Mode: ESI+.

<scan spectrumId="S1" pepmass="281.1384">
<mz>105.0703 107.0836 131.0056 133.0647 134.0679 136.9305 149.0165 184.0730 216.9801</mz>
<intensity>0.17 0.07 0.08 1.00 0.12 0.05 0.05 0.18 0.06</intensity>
<assignment>"C8H9+ (loss of C7H12O5)" "" "" "C9H9O+ (loss of C6H12O4)" "" "" "" "C9H12O4+•" ""</assignment>
</scan>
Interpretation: Ion C15H21O5+, likely [M+H]+ of C15H20O5; structure open. Observed at 6.8 min.

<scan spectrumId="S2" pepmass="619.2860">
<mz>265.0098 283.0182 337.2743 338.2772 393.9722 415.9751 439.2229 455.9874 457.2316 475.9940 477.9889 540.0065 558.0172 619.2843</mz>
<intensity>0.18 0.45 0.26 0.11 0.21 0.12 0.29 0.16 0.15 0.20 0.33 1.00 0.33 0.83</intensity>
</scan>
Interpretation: Ion formula C27H49NaO12P+; adduct and structure open. Another ion of the same compound would help confirm this. Much of the strong signal is not assigned to this ion. Observed at 6.6 min.

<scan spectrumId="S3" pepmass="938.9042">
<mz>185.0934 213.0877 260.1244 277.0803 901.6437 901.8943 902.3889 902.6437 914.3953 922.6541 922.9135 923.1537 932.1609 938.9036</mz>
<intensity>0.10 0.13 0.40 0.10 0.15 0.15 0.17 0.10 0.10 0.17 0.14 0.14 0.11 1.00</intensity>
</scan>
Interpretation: No confident formula. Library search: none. Observed at 5.1 min.

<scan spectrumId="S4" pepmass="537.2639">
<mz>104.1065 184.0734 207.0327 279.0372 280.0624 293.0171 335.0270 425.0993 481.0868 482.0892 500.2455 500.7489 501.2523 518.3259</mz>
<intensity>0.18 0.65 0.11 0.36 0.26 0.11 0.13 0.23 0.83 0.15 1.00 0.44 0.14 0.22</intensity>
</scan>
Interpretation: Fragments with one fitting formula: 104.1065 C5H14NO+. Often a marker: 104.1065 (choline); isomers are possible. No confident formula. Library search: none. Observed at 5.8 min.

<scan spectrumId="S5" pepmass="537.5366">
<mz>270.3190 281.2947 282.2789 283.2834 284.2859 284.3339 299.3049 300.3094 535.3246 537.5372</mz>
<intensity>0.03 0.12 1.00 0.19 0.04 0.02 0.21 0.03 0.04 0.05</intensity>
<assignment>"" "C18H37N2+" "C18H36NO+" "" "" "" "C18H39N2O+" "" "" "C34H69N2O2+ precursor"</assignment>
</scan>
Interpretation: Tentatively N-[2-(hexadecanoylamino)ethyl]hexadecanamide, CCCCCCCCCCCCCCCC(=O)NCCNC(=O)CCCCCCCCCCCCCCC or a related isomer (C34H68N2O2, [M+H]+). Class: Fatty Acyls. Observed at 12.0 min.
Ranked candidates for C34H68N2O2 [M+H]+: N-[2-(hexadecanoylamino)ethyl]hexadecanamide, CCCCCCCCCCCCCCCC(=O)NCCNC(=O)CCCCCCCCCCCCCCC 0.68; other 0.32

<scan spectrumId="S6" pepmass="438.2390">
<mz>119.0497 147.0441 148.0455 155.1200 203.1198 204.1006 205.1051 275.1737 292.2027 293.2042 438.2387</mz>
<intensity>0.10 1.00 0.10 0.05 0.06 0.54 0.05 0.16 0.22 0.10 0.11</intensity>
<assignment>"C8H7O+" "C9H7O2+" "" "" "" "" "" "" "C16H26N3O2+ (loss of C9H6O2)" "" "C25H32N3O4+ precursor"</assignment>
</scan>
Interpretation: Tentatively Dicoumaroyl Spermidine, O=C(C=Cc1ccc(O)cc1)NCCCCNCCCNC(=O)C=Cc1ccc(O)cc1 or a related isomer (C25H31N3O4, [M+H]+). This scan alone may not settle the call. Observed at 3.8 min.
Ranked candidates for C25H31N3O4 [M+H]+: Dicoumaroyl Spermidine, O=C(C=Cc1ccc(O)cc1)NCCCCNCCCNC(=O)C=Cc1ccc(O)cc1 0.47; O=C1CC(c2ccc(O)cc2)NCCCN(C(=O)C=Cc2ccc(O)cc2)CCCCN1 0.08; O=C1CC(c2ccc(O)cc2)NCCCCN(C(=O)C=Cc2ccc(O)cc2)CCCN1 (in silico) 0.03; other 0.42

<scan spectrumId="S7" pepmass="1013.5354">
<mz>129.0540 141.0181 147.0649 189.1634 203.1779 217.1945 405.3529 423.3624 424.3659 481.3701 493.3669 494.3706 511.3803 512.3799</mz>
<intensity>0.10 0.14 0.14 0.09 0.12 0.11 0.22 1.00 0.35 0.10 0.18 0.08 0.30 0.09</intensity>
<assignment>"C6H9O3+" "C6H5O4+" "C6H11O4+" "C14H21+" "" "C16H25+" "C30H45+" "C30H47O+" "" "C32H49O3+" "C33H49O3+" "" "C33H51O4+" ""</assignment>
</scan>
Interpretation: Ion C51H81O20+, likely [M+H]+ of C51H80O20; structure open. Class: Prenol lipids. Observed at 5.8 min.
Ranked candidates for C51H80O20 [M+H]+: CC1OC(OC2C(OC3C(OC4CCC5(C)C(CCC6(C)C5CC=C5C7CC(C)(C)CC(OC=CC(=O)O)C7(C)CCC56C)C4(C)CO)OC(C(=O)O)C(O)C3O)OC(CO)C(O)C2O)C(O)C(O)C1O 0.45; other 0.55

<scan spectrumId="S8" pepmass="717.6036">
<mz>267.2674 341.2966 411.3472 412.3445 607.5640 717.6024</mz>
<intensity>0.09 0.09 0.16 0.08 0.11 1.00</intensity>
<assignment>"C18H35O+" "" "C25H47O4+" "" "" "C43H82NaO6+ precursor"</assignment>
</scan>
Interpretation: Ion C43H82NaO6+, likely [M+Na]+ of C43H82O6; structure open. Class: Glycerolipids. This scan alone may not settle the call. Observed at 11.3 min.

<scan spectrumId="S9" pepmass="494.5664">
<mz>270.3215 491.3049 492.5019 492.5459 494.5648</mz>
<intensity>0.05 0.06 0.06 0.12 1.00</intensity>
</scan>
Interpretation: Best ion formula, uncertain: C34H72N+. Observed at 10.5 min.

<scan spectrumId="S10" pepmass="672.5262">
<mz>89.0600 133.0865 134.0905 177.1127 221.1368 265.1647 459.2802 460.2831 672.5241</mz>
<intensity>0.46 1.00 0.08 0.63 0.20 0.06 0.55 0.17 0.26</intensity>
<assignment>"C4H9O2+" "C6H13O3+" "" "C8H17O4+" "" "C12H25O6+" "C20H43O11+" "" "C34H74NO11+ precursor"</assignment>
</scan>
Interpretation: Ion C34H74NO11+, likely [M+NH4]+ of C34H70O11; structure open. Class: Organooxygen compounds. Observed at 8.4 min.
Ranked candidates for C34H70O11 [M+NH4]+: CCCCCCCCCCCCCCOCCOCCOCCOCCOCCOCCOCCOCCOCCOCCO 0.28; CCCCCCCCCCCCC(C)OCCOCCOCCOCCOCCOCCOCCOCCOCCOCCO (in silico) 0.05; other 0.67

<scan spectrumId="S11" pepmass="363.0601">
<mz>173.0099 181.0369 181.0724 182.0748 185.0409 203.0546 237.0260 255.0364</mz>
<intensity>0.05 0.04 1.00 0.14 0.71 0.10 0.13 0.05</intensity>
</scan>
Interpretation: Candidate ion formulas, none certain: C11H15N4O8S+ 0.13. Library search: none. Observed at 0.7 min.

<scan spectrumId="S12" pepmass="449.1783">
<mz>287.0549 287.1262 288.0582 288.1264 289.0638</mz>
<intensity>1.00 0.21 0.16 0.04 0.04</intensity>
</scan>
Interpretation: Ion formula C21H30NaO9+; adduct and structure open. This scan alone may not settle the call. Observed at 3.8 min.

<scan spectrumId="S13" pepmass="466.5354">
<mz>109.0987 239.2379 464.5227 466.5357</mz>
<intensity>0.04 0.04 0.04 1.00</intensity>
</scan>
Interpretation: Best ion formula, uncertain: C32H68N+. Observed at 9.6 min.

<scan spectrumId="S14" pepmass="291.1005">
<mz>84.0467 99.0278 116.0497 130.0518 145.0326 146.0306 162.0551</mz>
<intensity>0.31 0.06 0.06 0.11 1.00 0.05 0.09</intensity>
<assignment>"" "" "C8H6N+ (loss of C3H13NO5S)" "C8H6N2+•" "C6H9O2S+ (loss of C5H10N2O3)" "" "C9H8NO2+ (loss of C2H11NO3S)"</assignment>
</scan>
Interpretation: Tentatively CC=CSCC(NC(=O)CCC(N)C(=O)O)C(=O)O (C11H18N2O5S, [M+H]+). Class: Carboxylic acids and derivatives. Observed at 1.1 min.
Ranked candidates for C11H18N2O5S [M+H]+: CC=CSCC(NC(=O)CCC(N)C(=O)O)C(=O)O 0.64; other 0.36

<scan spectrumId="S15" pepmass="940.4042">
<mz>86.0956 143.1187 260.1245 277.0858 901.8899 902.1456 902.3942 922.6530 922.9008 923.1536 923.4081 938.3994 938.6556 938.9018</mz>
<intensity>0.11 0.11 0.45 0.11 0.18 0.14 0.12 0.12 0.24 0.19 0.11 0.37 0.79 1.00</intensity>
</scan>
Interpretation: Fragments with one fitting formula: 143.1187 C7H15N2O+. No confident formula. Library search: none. Observed at 5.1 min.

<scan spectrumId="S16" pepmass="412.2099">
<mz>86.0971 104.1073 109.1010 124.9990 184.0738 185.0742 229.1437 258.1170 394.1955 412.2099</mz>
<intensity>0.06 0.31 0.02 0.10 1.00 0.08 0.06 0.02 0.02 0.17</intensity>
<assignment>"C5H12N+" "C5H14NO+" "" "C2H6O4P+" "C5H15NO4P+" "" "C12H21O4+ (loss of C5H14NO4P)" "" "" "C17H35NO8P+ precursor"</assignment>
</scan>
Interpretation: A weak lead: LPC 9:1;O, C17H34NO8P, [M+H]+. Observed at 3.5 min.

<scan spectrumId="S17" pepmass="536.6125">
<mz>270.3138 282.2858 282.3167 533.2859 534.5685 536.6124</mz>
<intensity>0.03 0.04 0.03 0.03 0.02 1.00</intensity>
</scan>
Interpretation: Best ion formula, uncertain: C37H78N+. Observed at 12.8 min.

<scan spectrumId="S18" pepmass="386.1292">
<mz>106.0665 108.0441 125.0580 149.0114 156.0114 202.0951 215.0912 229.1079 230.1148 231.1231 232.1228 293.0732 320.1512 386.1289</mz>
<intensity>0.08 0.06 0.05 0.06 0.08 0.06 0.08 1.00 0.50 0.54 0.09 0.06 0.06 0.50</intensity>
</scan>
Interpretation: Ion C18H20N5O3S+, likely [M+H]+ of C18H19N5O3S; structure open. Observed at 5.9 min.

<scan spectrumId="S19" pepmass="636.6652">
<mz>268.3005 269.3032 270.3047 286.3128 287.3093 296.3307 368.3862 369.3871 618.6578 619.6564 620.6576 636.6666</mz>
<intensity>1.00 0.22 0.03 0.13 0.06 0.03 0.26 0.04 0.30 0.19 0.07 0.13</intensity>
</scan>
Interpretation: Candidate ion formulas, none certain: C42H86NO2+ 0.92. If right, neutral C42H85NO2, [M+H]+. Assuming C42H86NO2+: assigned ions: 618.6578 C42H84NO+, 268.3005 C18H38N+. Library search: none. Observed at 10.6 min.

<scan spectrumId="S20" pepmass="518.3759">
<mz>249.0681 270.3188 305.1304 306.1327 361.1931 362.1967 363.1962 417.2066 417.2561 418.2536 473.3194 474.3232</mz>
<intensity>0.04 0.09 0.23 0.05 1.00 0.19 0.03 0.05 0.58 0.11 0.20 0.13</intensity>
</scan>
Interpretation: Mass differences fit C2H7N to 473.3194. Candidate ion formulas, none certain: C31H53NO3P+ 0.11. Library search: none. Observed at 9.8 min.

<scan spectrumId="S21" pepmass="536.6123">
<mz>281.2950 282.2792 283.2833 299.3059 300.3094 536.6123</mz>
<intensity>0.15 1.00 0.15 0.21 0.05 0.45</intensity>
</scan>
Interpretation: Best ion formula, uncertain: C37H78N+. Much of the strong signal is not assigned to this ion. Observed at 12.0 min.

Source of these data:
Source given for the study: food metagenome
Mass spectrometer: maXis
Preparation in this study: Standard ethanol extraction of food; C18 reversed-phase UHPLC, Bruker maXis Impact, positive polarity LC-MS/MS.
Run details: extract: ethanol; food item: buttery spread original earth balance; method: C18 RP-UHPLC, positive polarity, maXis Impact; material: food
Project: GFOP - Food - Plate9 complex
MassIVE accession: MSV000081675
